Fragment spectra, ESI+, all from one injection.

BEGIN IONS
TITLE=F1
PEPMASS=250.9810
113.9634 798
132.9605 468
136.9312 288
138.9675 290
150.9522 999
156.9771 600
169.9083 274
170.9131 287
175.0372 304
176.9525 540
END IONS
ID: Likely inorganic or metal-containing ion. Retention time: 0.8 min.

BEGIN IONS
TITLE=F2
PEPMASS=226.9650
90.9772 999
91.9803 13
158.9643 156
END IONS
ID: Likely inorganic or metal-containing ion. Retention time: 0.4 min.

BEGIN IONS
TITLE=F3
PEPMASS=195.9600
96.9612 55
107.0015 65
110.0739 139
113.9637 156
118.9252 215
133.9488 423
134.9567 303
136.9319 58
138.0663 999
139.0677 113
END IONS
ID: Likely inorganic or metal-containing ion. Retention time: 0.8 min.

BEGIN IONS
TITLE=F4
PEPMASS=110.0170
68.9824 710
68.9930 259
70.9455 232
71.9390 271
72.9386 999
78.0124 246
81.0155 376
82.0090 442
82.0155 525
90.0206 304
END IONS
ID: Likely inorganic or metal-containing ion. This scan alone may not settle the call. Retention time: 0.4 min.

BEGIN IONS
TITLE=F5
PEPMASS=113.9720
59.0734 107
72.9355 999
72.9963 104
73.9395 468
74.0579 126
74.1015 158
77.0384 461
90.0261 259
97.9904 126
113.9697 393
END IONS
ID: Likely inorganic or metal-containing ion. This scan alone may not settle the call. Retention time: 1.8 min.

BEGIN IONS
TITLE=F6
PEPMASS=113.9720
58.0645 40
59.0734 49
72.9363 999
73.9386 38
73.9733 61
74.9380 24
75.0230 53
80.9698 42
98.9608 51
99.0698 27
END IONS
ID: Likely inorganic or metal-containing ion. Retention time: 1.3 min.

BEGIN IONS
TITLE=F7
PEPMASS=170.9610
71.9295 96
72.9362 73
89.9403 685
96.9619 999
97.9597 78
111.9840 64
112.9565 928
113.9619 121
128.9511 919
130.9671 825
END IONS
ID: Likely inorganic or metal-containing ion. Retention time: 1.3 min.

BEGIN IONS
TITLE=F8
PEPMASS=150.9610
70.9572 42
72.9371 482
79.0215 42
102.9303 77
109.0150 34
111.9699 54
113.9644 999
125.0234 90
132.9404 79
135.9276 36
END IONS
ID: Likely inorganic or metal-containing ion. Retention time: 1.0 min.

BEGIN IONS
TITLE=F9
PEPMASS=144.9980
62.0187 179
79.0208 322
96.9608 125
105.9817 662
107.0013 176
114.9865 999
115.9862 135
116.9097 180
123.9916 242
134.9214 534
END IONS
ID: Likely inorganic or metal-containing ion. Retention time: 0.7 min.

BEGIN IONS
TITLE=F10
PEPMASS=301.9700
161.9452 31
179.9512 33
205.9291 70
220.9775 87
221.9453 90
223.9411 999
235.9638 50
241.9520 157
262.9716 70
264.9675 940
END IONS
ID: Likely inorganic or metal-containing ion. Retention time: 1.1 min.

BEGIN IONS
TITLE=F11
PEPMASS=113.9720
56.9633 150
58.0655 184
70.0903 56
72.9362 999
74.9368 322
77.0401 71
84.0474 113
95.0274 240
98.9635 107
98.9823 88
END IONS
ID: Likely inorganic or metal-containing ion. Retention time: 0.2 min.

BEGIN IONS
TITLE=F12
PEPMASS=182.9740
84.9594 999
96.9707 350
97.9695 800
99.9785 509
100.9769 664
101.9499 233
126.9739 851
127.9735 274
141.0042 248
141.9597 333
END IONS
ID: Likely inorganic or metal-containing ion. Retention time: 0.4 min.

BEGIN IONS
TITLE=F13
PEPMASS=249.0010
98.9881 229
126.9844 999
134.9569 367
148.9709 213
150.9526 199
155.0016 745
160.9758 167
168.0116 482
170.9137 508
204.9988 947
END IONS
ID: Likely iron adduct ion: FeC11H13OS+. Retention time: 1.2 min.

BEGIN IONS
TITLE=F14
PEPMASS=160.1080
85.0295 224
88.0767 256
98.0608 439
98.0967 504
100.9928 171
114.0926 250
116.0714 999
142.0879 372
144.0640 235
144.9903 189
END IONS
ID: Ion formula probably C6H14N3O2+. This spectrum alone may not be enough to confirm it. Retention time: 0.5 min.

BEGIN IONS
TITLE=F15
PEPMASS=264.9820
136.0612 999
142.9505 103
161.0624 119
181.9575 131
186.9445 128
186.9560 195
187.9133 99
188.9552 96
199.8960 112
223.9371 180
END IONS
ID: Likely inorganic or metal-containing ion. Retention time: 1.1 min.

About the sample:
Species: Camellia sinensis
Material: green tea
Study: Interlaboratory Comparison of Untargeted Mass Spectrometry Data Uncovers Underlying Causes for Variability
Accession: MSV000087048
